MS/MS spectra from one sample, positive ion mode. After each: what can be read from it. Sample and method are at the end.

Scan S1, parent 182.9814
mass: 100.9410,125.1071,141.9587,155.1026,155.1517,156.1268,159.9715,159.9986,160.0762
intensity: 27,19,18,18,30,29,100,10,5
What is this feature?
Reads as inorganic or metal-containing ion. This scan alone may not settle the call. Elutes at 77 s.

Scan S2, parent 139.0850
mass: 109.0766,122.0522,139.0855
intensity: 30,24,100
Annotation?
Ion C7H11N2O+, likely [M+H]+ of C7H10N2O; structure open. This scan alone may not settle the call. Elutes at 318 s.
Ranked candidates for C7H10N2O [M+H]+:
  (5-ethenyl-1-methylimidazol-2-yl)methanol, C=Cc1cnc(CO)n1C: 0.11
  (3-amino-2-methyl-4-pyridinyl)methanol, Cc1nccc(CO)c1N: 0.06
  3-(2-methyl-1H-imidazol-5-yl)prop-2-en-1-ol, Cc1ncc(C=CCO)[nH]1: 0.05
  [2-(methylamino)-3-pyridinyl]methanol, CNc1ncccc1CO: 0.03
  none of these: 0.75
Fragment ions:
  m/z 109.0766 C6H9N2+ (loss of CH2O)
  m/z 139.0855 precursor

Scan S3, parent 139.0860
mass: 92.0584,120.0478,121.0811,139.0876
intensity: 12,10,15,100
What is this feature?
Best ion formula, uncertain: C7H11N2O+. Elutes at 119 s.

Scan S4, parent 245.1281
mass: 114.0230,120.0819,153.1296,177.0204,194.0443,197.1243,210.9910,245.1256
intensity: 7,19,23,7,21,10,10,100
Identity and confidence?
Best ion formula, uncertain: C14H17N2O2+. This scan alone may not settle the call. Elutes at 325 s.

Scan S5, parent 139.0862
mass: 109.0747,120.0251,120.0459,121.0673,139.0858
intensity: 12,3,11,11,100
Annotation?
Ion C7H11N2O+, likely [M+H]+ of C7H10N2O; structure open. Elutes at 85 s.

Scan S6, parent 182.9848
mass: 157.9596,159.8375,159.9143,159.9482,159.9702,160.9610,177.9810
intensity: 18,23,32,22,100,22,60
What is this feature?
Best ion formula, uncertain: C9H4NaOS+. This scan alone may not settle the call. Some main peaks are unassigned, so the spectrum may be mixed. Elutes at 103 s.

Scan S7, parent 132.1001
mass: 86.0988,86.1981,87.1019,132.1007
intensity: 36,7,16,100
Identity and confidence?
Best ion formula, uncertain: C6H14NO2+. This scan alone may not settle the call. Elutes at 284 s.

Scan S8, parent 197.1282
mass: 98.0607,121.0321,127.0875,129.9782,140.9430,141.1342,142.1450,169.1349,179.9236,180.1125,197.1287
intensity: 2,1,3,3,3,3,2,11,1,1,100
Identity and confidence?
Best ion formula, uncertain: C10H17N2O2+. Elutes at 263 s.
Ranked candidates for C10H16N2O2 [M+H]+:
  CCCC1NC(=O)C2CCCN2C1=O: 0.11
  none of these: 0.89
Fragment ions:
  m/z 98.0607 C5H8NO+ (loss of C5H9NO)
  m/z 127.0875 C6H11N2O+ (loss of C4H6O)
  m/z 169.1349 C9H17N2O+ (loss of CO)
  m/z 197.1287 precursor

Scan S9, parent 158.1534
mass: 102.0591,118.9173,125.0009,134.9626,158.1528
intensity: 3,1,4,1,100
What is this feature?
Best ion formula, uncertain: C9H20NO+. Elutes at 262 s.

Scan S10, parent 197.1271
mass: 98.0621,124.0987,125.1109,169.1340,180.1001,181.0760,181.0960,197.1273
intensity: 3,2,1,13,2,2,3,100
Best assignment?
Best ion formula, uncertain: C10H17N2O2+. Elutes at 320 s.
Fragment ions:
  m/z 169.1340 C9H17N2O+ (loss of CO)
  m/z 180.1001 C10H14NO2+ (loss of NH3)
  m/z 181.0960 C9H13N2O2+ (loss of CH4)
  m/z 197.1273 precursor

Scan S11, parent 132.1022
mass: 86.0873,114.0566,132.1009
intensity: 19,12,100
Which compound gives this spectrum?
Best ion formula, uncertain: C6H14NO2+. This scan alone may not settle the call. Elutes at 215 s.

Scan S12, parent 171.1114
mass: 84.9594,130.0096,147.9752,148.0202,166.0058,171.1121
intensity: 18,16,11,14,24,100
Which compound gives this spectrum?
Best ion formula, uncertain: C8H15N2O2+. Elutes at 135 s.

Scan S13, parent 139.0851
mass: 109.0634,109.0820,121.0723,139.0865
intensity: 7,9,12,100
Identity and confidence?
Ion formula C7H11N2O+; adduct and structure open. This scan alone may not settle the call. Elutes at 253 s.

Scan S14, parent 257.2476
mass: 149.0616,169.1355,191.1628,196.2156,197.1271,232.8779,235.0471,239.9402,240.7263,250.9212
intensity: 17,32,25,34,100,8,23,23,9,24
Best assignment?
Best ion formula, uncertain: C16H33O2+. This scan alone may not settle the call. Some main peaks are unassigned, so the spectrum may be mixed. Elutes at 135 s.

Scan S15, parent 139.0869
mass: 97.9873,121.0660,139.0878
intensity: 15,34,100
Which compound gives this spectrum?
Best ion formula, uncertain: C7H11N2O+. This scan alone may not settle the call. Elutes at 250 s.

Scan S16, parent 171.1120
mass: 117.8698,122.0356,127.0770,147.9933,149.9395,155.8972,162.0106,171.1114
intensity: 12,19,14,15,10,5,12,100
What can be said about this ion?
Best ion formula, uncertain: C8H15N2O2+. Elutes at 191 s.

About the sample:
MS platform: maXis
Study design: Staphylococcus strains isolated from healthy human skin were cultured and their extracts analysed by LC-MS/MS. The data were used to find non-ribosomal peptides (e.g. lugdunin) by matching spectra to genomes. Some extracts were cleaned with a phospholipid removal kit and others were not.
Run type: blank
Dataset: Staphylococcus healthy skin isolates
MassIVE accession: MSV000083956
